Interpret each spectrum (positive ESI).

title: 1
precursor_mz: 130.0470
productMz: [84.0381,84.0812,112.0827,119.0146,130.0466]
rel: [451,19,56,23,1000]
Composition C3H9NNaO3+; not identified further. This scan alone may not settle the call. tR 0.3 min.

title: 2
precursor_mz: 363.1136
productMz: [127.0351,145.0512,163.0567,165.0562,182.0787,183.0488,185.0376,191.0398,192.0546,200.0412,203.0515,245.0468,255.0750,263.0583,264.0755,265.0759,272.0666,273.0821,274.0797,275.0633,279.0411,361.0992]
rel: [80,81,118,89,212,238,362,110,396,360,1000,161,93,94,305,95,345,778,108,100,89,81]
Neutral losses: C6H12O6 to 183.0488. Ranked ion formulas (unconfirmed): C16H19N4O4S+, score 0.14. tR 0.2 min.

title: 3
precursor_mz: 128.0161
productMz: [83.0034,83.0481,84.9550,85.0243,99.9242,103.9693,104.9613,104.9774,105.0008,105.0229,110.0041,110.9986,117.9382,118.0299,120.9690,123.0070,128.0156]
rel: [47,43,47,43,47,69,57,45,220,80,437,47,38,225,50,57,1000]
Composition C5H6NOS+; not identified further. This scan alone may not settle the call. tR 0.2 min.

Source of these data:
Sample origin: Homo sapiens
MS platform: maXis
Clinical group: healthy
Material: skin
Study: DrugMetabolism
